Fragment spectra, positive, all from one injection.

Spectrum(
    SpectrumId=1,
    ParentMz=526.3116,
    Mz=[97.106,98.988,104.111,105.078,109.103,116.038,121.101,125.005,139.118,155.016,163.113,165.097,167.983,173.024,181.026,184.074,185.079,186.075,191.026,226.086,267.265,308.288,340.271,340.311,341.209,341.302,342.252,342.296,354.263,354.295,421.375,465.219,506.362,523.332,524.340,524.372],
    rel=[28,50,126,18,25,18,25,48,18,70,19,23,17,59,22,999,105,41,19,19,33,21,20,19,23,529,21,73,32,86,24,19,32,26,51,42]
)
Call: Likely the lipid LPS 18:0 (C24H48NO9P, [M+H]+). Confidence 0.74. RT 407 s.
Peaks:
184.074: C5H15NO4P+
186.075: C8H12NO4+
341.302: C21H41O3+

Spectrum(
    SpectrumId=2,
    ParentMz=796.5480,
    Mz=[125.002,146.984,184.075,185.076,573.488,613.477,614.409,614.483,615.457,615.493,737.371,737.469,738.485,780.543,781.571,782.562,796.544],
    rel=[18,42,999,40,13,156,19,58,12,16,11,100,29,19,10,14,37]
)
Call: Ion formula probably C42H80NNaO9P+. Confidence 0.64. RT 488 s.
Peaks:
146.984: C4H4O4P+
737.469: C39H71NaO9P+ (C3H9N lost)
796.544: C42H80NNaO9P+ precursor

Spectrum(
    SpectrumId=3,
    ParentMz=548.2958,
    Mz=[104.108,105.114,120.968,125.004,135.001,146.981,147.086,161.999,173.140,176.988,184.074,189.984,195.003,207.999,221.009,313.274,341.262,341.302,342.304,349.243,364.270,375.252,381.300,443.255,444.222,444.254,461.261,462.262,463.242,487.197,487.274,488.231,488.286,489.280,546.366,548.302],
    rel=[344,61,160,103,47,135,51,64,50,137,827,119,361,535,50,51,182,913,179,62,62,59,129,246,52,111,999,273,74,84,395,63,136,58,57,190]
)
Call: Tentatively the lipid LPS 18:0 (C24H48NO9P, [M+Na]+). Confidence 0.52. RT 394 s.
Peaks:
104.108: C5H14NO+
120.968: C2H2O4P+
146.981: C2H5NaO4P+
195.003: C3H9NaO6P+
313.274: C19H37O3+
364.270: C18H38NO6+
461.261: C21H43NaO7P+ (C3H5NO2 lost)
548.302: C24H48NNaO9P+ precursor

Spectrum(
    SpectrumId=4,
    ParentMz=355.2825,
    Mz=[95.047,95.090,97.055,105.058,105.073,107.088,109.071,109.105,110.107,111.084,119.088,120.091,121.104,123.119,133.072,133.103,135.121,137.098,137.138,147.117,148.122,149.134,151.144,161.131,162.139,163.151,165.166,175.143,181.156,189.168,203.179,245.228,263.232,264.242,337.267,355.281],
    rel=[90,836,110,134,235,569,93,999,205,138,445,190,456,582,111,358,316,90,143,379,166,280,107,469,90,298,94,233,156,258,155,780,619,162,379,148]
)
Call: Ion formula C21H39O4+; adduct and structure open. This scan alone may not settle the call. Much of the strong signal is not assigned to this ion. RT 410 s.

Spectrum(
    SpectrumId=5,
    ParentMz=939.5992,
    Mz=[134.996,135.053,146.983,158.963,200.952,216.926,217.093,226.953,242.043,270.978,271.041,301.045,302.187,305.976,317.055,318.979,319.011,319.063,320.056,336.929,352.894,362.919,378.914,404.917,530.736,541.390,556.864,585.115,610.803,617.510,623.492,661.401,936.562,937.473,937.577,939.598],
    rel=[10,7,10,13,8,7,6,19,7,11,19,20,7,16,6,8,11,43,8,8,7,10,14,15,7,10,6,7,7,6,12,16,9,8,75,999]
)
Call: Ion formula probably C51H88O13P+. This scan alone may not settle the call. RT 517 s.

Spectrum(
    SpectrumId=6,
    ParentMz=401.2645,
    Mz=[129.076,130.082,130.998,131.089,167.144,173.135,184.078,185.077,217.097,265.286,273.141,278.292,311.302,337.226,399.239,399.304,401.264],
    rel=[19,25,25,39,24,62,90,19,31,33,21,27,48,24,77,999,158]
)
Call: Ion formula probably C23H38NaO4+. This scan alone may not settle the call. Much of the strong signal is not assigned to this ion. RT 416 s.

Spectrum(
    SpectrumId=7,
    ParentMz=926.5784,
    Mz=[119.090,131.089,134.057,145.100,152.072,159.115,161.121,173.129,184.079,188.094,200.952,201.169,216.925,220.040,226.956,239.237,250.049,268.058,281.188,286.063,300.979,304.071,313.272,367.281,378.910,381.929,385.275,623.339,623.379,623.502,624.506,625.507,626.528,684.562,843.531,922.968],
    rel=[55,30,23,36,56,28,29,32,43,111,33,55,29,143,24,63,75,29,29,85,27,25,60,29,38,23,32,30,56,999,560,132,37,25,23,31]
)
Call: Ion formula probably C49H85NO13P+. This scan alone may not settle the call. Confidence 0.70. RT 515 s.
Peaks:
152.072: C8H10NO2+
239.237: C16H31O+
313.272: C19H37O3+
624.506: C33H70NO9+

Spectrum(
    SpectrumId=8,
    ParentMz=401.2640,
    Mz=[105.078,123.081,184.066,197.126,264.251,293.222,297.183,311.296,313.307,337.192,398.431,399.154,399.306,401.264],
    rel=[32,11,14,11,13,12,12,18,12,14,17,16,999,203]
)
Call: Ion formula probably C25H37O4+. This scan alone may not settle the call. Much of the strong signal is not assigned to this ion. RT 415 s.

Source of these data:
Source given for the study: animalia
Mass spectrometer: maXis
Preparation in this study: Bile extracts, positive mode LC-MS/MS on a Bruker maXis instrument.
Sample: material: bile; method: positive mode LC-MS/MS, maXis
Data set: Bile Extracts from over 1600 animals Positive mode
